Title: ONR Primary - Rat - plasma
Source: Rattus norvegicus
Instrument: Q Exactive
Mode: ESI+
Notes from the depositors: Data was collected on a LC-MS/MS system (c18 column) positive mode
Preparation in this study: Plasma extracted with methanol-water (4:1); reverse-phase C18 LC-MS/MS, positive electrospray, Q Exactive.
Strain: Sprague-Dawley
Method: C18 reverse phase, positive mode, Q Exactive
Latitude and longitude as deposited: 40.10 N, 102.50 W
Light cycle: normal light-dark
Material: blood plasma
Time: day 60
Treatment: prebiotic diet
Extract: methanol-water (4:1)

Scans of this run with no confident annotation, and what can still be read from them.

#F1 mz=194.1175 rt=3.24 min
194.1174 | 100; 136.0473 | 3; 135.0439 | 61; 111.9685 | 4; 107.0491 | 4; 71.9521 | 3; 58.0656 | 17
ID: [M]+ of C11H16NO2; a weak lead is (4-carboxyphenyl)methyl-trimethylazanium, C[N+](C)(C)Cc1ccc(C(=O)O)cc1 or something close to it. Confidence 0.52.
Assigned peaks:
58.0656 C3H8N+
107.0491 C7H7O+ loss of C4H9NO
135.0439 C8H7O2+ loss of C3H9N
194.1174 C11H16NO2+ precursor
Chance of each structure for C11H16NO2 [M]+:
(4-carboxyphenyl)methyl-trimethylazanium, C[N+](C)(C)Cc1ccc(C(=O)O)cc1: 41%
(3-carboxyphenyl)methyl-trimethylazanium, C[N+](C)(C)Cc1cccc(C(=O)O)c1: 6%
other: 53%

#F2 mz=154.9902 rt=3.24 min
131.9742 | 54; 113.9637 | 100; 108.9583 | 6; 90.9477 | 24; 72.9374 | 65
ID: Likely inorganic or metal-containing ion. Confidence 0.80.

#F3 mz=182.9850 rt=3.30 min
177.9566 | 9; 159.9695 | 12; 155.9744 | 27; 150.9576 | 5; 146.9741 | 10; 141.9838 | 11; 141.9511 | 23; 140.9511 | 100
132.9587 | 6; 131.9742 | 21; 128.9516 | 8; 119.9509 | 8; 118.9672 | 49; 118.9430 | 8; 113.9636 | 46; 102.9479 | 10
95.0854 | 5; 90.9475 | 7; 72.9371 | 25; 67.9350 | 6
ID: Likely inorganic or metal-containing ion. Confidence 0.80.

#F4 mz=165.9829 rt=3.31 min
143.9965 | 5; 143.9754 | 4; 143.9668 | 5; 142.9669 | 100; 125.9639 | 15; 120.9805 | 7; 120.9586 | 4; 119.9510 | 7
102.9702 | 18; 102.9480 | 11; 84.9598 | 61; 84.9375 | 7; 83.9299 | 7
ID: Likely inorganic or metal-containing ion. Confidence 0.80.

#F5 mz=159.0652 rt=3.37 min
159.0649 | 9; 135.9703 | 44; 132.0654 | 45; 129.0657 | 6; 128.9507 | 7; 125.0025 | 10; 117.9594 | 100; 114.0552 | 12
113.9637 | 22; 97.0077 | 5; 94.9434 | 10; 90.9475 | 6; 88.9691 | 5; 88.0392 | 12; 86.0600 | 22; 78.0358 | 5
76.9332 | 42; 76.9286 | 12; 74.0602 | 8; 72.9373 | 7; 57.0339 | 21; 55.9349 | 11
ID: Best ion formula, uncertain: C7H11O4+. A better scan would help confirm this. Much of the strong signal is not assigned to this ion.

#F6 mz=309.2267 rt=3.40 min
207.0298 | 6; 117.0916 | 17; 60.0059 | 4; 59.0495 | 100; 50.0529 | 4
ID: [M+H]+ of C15H32O6; best candidate, uncertain: PPG (5), CC(O)COC(C)COC(C)COC(C)COC(C)CO. Likely class: Organooxygen compounds. Confidence 0.69.
Assigned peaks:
59.0495 C3H7O+
117.0916 C6H13O2+
Chance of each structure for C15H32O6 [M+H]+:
PPG (5), CC(O)COC(C)COC(C)COC(C)COC(C)CO: 69%
CC(O)COC(C)COCC(C)OCC(C)OCC(C)O: 12%
CC(O)COCC(C)OC(C)COCC(C)OC(C)CO: 6%
other: 13%

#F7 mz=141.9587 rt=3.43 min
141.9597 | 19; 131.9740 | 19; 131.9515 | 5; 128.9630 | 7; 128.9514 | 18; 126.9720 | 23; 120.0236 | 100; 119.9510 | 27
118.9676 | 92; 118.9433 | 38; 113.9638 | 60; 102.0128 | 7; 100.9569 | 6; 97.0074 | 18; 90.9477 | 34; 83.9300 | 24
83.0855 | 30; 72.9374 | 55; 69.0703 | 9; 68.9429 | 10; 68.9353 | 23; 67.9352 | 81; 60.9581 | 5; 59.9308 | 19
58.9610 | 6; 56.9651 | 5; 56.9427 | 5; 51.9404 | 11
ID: Likely inorganic or metal-containing ion. Confidence 0.80.

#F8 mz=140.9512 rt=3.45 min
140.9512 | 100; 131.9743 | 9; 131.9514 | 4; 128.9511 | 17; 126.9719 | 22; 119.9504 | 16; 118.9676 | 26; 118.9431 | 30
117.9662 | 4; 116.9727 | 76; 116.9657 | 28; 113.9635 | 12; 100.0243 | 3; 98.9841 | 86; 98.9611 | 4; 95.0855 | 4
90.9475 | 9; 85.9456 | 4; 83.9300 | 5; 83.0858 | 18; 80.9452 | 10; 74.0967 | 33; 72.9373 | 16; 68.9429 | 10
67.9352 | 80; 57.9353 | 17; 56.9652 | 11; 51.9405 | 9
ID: Likely inorganic or metal-containing ion. Confidence 0.80.

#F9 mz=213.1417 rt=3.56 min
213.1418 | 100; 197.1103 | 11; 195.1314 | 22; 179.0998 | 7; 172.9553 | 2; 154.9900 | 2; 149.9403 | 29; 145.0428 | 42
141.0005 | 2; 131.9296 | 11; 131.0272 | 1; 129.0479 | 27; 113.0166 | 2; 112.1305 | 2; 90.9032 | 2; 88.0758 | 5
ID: Losses from the precursor: H2O to 195.1314.

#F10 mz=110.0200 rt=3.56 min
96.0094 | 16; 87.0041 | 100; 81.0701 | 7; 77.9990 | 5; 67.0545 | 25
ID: Unassigned.

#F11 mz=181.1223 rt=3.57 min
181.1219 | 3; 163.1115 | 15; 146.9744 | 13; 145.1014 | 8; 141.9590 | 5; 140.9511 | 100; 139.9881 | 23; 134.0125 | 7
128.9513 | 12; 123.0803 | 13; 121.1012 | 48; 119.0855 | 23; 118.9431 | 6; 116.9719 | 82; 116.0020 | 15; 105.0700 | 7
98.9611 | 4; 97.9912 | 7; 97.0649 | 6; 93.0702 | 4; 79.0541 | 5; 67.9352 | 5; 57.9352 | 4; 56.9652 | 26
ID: Best ion formula, uncertain: C11H17O2+. A better scan would help confirm this. Much of the strong signal is not assigned to this ion.

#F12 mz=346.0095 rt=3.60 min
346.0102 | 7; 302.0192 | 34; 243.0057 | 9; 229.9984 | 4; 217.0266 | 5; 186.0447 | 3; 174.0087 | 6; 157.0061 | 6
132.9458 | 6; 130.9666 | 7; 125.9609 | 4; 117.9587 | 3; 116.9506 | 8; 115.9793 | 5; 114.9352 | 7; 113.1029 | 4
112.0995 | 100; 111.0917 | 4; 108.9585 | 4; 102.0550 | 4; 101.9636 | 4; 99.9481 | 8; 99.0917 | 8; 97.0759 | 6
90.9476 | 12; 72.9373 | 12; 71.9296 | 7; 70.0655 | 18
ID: Likely iron adduct ion: FeC10H14N2O8+. Confidence 0.67.

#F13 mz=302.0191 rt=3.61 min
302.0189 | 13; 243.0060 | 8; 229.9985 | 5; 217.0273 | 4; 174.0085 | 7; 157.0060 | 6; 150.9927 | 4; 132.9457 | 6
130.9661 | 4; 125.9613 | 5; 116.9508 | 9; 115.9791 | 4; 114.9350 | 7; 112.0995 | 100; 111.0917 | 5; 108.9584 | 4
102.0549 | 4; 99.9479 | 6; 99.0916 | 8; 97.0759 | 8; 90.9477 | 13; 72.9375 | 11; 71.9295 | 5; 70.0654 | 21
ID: No confident match or formula.

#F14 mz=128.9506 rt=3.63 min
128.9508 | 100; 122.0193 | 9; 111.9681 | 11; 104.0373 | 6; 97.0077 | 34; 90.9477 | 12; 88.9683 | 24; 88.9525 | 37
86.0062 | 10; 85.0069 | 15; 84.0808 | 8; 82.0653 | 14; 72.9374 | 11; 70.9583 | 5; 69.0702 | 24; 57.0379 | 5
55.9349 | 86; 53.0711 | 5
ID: Likely iron adduct ion: FeC2H3NO2+. Confidence 0.97.

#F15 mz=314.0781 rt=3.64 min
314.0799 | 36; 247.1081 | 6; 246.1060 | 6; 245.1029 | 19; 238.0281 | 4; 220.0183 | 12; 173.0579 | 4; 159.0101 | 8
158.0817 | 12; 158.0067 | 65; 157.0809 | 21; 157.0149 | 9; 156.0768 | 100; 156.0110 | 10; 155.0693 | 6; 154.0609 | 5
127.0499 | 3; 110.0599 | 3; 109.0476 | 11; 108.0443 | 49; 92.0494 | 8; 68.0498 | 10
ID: Not annotated.

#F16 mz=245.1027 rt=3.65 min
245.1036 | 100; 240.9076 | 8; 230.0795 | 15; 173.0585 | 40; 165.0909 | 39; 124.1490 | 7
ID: Ranked ion formulas (unconfirmed): C12H13N4O2+ (75% of fragment height). The first would be C12H12N4O2 as [M+H]+.

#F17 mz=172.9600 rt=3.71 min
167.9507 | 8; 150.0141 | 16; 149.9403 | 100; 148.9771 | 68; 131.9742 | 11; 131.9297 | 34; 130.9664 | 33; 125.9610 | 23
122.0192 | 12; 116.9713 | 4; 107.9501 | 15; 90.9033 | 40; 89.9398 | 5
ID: Likely inorganic or metal-containing ion. Confidence 0.80.

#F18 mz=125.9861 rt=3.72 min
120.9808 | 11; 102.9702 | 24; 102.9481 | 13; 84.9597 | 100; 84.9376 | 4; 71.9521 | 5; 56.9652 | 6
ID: Likely inorganic or metal-containing ion. Confidence 0.80.

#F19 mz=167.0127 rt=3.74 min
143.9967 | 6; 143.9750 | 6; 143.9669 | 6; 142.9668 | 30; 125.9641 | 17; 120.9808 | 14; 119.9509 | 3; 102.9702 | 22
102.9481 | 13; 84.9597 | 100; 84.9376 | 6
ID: Likely inorganic or metal-containing ion. Confidence 0.80.
